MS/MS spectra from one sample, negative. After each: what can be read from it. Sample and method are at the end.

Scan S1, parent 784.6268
mass:281.2494 int:100 ion:C18H33O2- | mass:282.2539 int:8 | mass:502.4363 int:5 | mass:96.9694 int:5 ion:H2O4P- | mass:267.7355 int:5 | mass:87.9326 int:4
What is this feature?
Likely formula C45H88NO7P ([M-H]-, ion C45H87NO7P-).

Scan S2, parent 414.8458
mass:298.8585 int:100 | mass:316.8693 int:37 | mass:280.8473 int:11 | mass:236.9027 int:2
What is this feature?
Reads as inorganic or metal-containing ion.

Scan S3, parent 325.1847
mass:325.1845 int:100 ion:C18H29O3S- (precursor) | mass:183.0117 int:2 ion:C8H7O3S- (C10H22 lost) | mass:130.0401 int:1 | mass:278.8092 int:1 | mass:78.9321 int:1 | mass:78.0625 int:1
What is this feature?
Ion formula probably C18H29O3S-.
Possible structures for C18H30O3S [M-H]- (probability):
  2-dodecylbenzenesulfonic acid, CCCCCCCCCCCCc1ccccc1S(=O)(=O)O 0.26
  none of these 0.74

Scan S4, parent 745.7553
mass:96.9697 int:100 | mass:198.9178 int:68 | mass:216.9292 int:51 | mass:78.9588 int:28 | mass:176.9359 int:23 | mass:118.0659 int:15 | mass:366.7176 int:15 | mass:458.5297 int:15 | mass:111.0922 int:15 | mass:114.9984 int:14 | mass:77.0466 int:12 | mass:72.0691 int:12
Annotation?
Formula: undetermined. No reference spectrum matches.

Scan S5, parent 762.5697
mass:255.2330 int:100 ion:C16H31O2- | mass:702.5430 int:19 ion:C39H77NO7P- (C2H4O2 lost) | mass:749.1893 int:6 | mass:256.8743 int:5 | mass:159.8205 int:4
Annotation?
Likely the lipid PC O-32:1 (C40H80NO7P, [M+HCOO]-).

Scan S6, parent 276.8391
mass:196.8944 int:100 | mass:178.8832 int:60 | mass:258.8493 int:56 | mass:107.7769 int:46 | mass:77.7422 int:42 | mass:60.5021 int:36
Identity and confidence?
Reads as inorganic or metal-containing ion.

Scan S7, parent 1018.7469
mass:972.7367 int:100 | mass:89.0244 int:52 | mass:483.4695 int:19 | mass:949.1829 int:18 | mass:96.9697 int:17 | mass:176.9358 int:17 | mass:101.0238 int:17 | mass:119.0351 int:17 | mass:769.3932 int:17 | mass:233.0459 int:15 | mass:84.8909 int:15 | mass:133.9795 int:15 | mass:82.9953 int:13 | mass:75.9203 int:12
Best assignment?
Neutral losses: CH2O2 to 972.7367. Formula: undetermined. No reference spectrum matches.

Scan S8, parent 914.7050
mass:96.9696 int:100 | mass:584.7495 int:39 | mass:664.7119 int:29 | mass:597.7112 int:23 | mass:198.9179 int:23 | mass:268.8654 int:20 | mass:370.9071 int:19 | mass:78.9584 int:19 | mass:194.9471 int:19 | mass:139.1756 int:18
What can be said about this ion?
Ion formula probably C55H97NO7P-.

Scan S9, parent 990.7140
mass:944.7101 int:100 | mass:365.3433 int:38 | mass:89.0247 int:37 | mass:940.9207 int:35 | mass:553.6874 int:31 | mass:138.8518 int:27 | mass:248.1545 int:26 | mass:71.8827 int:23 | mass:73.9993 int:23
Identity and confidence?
Ion formula probably C53H100NO15-.

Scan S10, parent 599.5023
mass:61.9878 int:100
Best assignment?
Reads as inorganic or metal-containing ion.

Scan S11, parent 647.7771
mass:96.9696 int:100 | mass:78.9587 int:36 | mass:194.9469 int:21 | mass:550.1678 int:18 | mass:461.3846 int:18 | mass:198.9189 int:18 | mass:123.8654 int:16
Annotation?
Reads as inorganic or metal-containing ion.

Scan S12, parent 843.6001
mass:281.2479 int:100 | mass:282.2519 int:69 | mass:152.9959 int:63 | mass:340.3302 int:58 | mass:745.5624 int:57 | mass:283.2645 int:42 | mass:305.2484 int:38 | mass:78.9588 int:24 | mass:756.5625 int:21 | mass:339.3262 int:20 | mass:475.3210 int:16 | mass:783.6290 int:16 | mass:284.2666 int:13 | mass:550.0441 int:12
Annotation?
A weak lead: PS 40:2, C46H86NO10P, [M-H]-. What was isolated is the M+1 isotope of that ion.

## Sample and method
Organism: Homo sapiens
Mass spectrometer: Thermo Q Exactive Orbitrap
Sample: material: LNCaP AI cells; method: negative polarity, reversed-phase C18; strain: LNCaP AI; extract: butanol-methanol (1:1); chromatography: Reversed phase; Acquity CSH C18 (100 x 2.1mm, 1.7um)
Dataset: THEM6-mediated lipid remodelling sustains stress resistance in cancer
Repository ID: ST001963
